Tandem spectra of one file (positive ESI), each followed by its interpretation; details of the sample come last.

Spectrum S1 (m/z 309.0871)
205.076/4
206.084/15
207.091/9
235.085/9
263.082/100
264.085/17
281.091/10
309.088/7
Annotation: Likely Flazin, O=C(O)c1cc2c([nH]c3ccccc32)c(-c2ccc(CO)o2)n1 (C17H12N2O4, [M+H]+). Class: Harmala alkaloids. Eluted at 263 s.
Peak assignments: m/z 205.076 C14H9N2+; m/z 206.084 C14H10N2+•; m/z 207.091 C14H11N2+; m/z 263.082 C16H11N2O2+; m/z 281.091 C16H13N2O3+; m/z 309.088 C17H13N2O4+ (precursor)
Structure candidates for C17H12N2O4 [M+H]+, most likely first: 81% Flazin, O=C(O)c1cc2c([nH]c3ccccc32)c(-c2ccc(CO)o2)n1; 19% none of these

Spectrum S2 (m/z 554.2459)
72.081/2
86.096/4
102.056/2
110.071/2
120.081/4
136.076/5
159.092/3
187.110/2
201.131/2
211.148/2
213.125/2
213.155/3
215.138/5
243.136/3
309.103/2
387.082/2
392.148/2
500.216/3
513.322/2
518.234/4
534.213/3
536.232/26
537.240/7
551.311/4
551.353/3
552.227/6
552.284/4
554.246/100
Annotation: Small ions: 136.076 C8H10NO+, 110.071 C5H8N3+, 86.096 C5H12N+, 72.081 C4H10N+. Possible markers: 136.076 (tyrosine immonium), 86.096 (leucine or isoleucine immonium). Eluted at 263 s.

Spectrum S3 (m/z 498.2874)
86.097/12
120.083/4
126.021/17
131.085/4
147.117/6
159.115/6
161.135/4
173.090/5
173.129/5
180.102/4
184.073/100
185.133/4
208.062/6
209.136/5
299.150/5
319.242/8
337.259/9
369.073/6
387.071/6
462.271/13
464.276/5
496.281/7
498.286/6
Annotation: Small ions: 147.117 C11H15+, 86.097 C5H12N+. Eluted at 265 s.

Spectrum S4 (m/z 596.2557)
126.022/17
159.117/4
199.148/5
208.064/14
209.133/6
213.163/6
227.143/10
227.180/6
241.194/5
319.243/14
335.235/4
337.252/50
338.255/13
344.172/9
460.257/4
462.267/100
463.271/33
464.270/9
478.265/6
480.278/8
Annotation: Ion formula C26H46NO10S2+; adduct and structure open. Eluted at 271 s.
Peak assignments: m/z 126.022 C2H8NO3S+; m/z 159.117 C12H15+; m/z 199.148 C15H19+; m/z 208.064 C7H14NO4S+; m/z 209.133 C16H17+; m/z 227.143 C16H19O+; m/z 227.180 C17H23+; m/z 319.243 C24H31+; m/z 337.252 C24H33O+; m/z 460.257 C19H42NO9S+

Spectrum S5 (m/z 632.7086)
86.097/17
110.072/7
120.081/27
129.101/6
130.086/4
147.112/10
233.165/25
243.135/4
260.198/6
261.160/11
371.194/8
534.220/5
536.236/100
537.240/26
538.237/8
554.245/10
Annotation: Small ions: 110.072 C5H8N3+, 86.097 C5H12N+. Possible markers: 86.097 (leucine or isoleucine immonium). Eluted at 274 s.

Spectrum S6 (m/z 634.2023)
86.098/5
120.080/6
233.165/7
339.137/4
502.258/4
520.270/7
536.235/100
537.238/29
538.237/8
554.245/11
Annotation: Neutral losses: SO3 to 554.245. Eluted at 276 s.

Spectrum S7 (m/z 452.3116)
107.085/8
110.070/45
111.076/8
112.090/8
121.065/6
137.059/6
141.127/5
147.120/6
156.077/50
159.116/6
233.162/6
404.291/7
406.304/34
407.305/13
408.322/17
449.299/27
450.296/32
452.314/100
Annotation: Likely formula C24H41N3O5 ([M+H]+, ion C24H42N3O5+). Eluted at 291 s.

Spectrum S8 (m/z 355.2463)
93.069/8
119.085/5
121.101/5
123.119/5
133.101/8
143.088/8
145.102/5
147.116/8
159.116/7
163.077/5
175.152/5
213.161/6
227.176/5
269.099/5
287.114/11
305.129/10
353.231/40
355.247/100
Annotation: Tentative composition C18H36NaO5+. This ion alone may not settle the call. Eluted at 295 s.

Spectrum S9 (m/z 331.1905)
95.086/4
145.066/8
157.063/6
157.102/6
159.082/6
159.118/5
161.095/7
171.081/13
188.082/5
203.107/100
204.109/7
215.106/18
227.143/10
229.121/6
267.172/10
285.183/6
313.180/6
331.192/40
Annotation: Likely formula C20H26O4 ([M+H]+, ion C20H27O4+). A better scan would help confirm this. Eluted at 307 s.
Peak assignments: m/z 95.086 C7H11+; m/z 171.081 C12H11O+; m/z 203.107 C13H15O2+; m/z 215.106 C14H15O2+; m/z 227.143 C16H19O+; m/z 313.180 C20H25O3+; m/z 331.192 C20H27O4+ (precursor)

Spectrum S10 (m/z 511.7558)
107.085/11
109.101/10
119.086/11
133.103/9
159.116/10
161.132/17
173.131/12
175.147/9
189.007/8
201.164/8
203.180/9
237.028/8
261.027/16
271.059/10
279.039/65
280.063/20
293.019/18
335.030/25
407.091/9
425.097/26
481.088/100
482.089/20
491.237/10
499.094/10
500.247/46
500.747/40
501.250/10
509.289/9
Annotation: Small ions: 161.132 C12H17+, 109.101 C8H13+. Eluted at 332 s.

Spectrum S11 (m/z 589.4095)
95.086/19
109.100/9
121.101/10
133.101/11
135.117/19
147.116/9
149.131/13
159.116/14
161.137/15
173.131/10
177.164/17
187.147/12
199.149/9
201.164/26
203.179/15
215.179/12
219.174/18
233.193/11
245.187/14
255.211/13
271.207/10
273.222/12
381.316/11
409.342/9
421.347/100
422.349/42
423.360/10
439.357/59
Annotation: Likely formula C35H56O7 ([M+H]+, ion C35H57O7+). Eluted at 341 s.
Peak assignments: m/z 95.086 C7H11+; m/z 109.100 C8H13+; m/z 121.101 C9H13+; m/z 133.101 C10H13+; m/z 135.117 C10H15+; m/z 147.116 C11H15+; m/z 159.116 C12H15+; m/z 177.164 C13H21+; m/z 187.147 C14H19+; m/z 199.149 C15H19+; m/z 201.164 C15H21+; m/z 203.179 C15H23+; m/z 215.179 C16H23+; m/z 219.174 C15H23O+; m/z 255.211 C19H27+; m/z 381.316 C27H41O+; m/z 421.347 C30H45O+; m/z 439.357 C30H47O2+

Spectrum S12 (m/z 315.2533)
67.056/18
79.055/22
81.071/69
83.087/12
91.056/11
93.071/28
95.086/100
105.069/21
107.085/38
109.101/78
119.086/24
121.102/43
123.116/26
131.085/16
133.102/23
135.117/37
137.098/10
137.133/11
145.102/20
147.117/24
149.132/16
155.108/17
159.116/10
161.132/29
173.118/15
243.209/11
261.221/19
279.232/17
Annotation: Likely formula C18H34O4 ([M+H]+, ion C18H35O4+). Eluted at 350 s.
Peak assignments: m/z 81.071 C6H9+; m/z 93.071 C7H9+; m/z 95.086 C7H11+; m/z 105.069 C8H9+; m/z 107.085 C8H11+; m/z 109.101 C8H13+; m/z 119.086 C9H11+; m/z 121.102 C9H13+; m/z 123.116 C9H15+; m/z 131.085 C10H11+; m/z 133.102 C10H13+; m/z 135.117 C10H15+; m/z 137.133 C10H17+; m/z 145.102 C11H13+; m/z 147.117 C11H15+; m/z 149.132 C11H17+; m/z 159.116 C12H15+; m/z 161.132 C12H17+; m/z 261.221 C18H29O+; m/z 279.232 C18H31O2+
Structure candidates for C18H34O4 [M+H]+, most likely first: 11% 18-hydroxy-(9,10)-epoxy-octadecanoate, O=C(O)CCCCCCCC1OC1CCCCCCCCO; 89% none of these

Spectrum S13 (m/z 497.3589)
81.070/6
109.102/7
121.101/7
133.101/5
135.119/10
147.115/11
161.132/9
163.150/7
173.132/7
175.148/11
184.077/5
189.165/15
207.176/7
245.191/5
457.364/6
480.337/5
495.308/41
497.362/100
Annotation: Small ions: 173.132 C13H17+, 133.101 C10H13+, 121.101 C9H13+, 109.102 C8H13+, 81.070 C6H9+. Eluted at 396 s.

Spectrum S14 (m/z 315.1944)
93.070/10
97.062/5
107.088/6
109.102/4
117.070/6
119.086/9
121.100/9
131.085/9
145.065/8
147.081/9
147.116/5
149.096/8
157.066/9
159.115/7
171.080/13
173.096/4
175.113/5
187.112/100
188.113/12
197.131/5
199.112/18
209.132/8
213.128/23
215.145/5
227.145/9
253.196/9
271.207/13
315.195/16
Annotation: [M+H]+ of C20H26O3; best candidate, uncertain: CC(C)c1ccc2c(c1)C(=O)CC1C(C)(C(=O)O)CCCC21C. Eluted at 399 s.
Peak assignments: m/z 93.070 C7H9+; m/z 109.102 C8H13+; m/z 117.070 C9H9+; m/z 119.086 C9H11+; m/z 131.085 C10H11+; m/z 145.065 C10H9O+; m/z 147.081 C10H11O+; m/z 147.116 C11H15+; m/z 149.096 C10H13O+; m/z 171.080 C12H11O+; m/z 173.096 C12H13O+; m/z 175.113 C12H15O+; m/z 187.112 C13H15O+; m/z 199.112 C14H15O+; m/z 209.132 C16H17+; m/z 213.128 C15H17O+; m/z 253.196 C19H25+; m/z 315.195 C20H27O3+ (precursor)
Structure candidates for C20H26O3 [M+H]+, most likely first: 63% CC(C)c1ccc2c(c1)C(=O)CC1C(C)(C(=O)O)CCCC21C; 6% CC(C)c1ccc2c(c1)C(=O)CC1C(C)(C)CCCC21C(=O)O; 5% CC(C)c1ccc2c(c1)C(=O)CC1C(C)(OC=O)CCCC21C; 4% CC(C)c1ccc2c(c1)CC(=O)C1C(C)(C(=O)O)CCCC21C; 4% CC(C)c1ccc2c(c1)C(=O)CC1(C)C(C(=O)O)CCCC21C; 18% none of these

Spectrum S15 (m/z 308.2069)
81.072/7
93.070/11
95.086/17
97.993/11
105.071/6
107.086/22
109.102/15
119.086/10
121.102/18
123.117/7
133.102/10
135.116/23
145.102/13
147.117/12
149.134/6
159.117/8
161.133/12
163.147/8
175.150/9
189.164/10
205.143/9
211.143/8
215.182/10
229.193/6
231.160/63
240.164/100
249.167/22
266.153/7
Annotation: Small ions: 107.086 C8H11+, 93.070 C7H9+. Eluted at 449 s.

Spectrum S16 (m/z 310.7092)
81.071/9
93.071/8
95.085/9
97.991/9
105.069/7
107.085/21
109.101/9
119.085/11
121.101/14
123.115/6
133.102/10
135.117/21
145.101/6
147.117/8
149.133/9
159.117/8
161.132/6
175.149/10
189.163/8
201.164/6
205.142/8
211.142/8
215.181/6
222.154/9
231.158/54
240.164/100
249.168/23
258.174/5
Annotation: Small ions: 109.101 C8H13+, 107.085 C8H11+, 95.085 C7H11+. Eluted at 450 s.

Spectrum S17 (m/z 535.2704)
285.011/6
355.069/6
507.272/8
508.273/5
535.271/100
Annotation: Reads as siloxane background ion. Eluted at 522 s.

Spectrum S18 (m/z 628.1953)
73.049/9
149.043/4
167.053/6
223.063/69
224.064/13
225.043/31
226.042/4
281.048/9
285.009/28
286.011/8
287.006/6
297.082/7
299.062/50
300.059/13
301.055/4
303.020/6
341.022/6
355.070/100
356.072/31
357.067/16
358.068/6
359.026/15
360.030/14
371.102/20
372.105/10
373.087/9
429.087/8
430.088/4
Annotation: Reads as siloxane background ion. Eluted at 555 s.

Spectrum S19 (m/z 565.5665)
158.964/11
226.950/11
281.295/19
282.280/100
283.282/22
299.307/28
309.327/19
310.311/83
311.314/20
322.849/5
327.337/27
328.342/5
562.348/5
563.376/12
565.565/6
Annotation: Likely N-[2-(hexadecanoylamino)ethyl]octadecanamide, CCCCCCCCCCCCCCCCCC(=O)NCCNC(=O)CCCCCCCCCCCCCCC or a close isomer (C36H72N2O2, [M+H]+). Class: Fatty Acyls. Eluted at 618 s.
Peak assignments: m/z 281.295 C18H37N2+; m/z 282.280 C18H36NO+; m/z 309.327 C20H41N2+; m/z 310.311 C20H40NO+; m/z 327.337 C20H43N2O+; m/z 565.565 C36H73N2O2+ (precursor)
Structure candidates for C36H72N2O2 [M+H]+, most likely first: 73% N-[2-(hexadecanoylamino)ethyl]octadecanamide, CCCCCCCCCCCCCCCCCC(=O)NCCNC(=O)CCCCCCCCCCCCCCC; 27% none of these

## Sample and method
Species: Mus musculus
Instrument: maXis
Preparation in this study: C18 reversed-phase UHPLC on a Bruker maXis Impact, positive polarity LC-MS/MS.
Study design: Mouse samples analysed by C18 reversed-phase LC-MS/MS in 96-well plate format as part of a SEED project.
Sample: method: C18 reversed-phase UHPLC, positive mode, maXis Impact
Dataset: SEED - select analysis files
Repository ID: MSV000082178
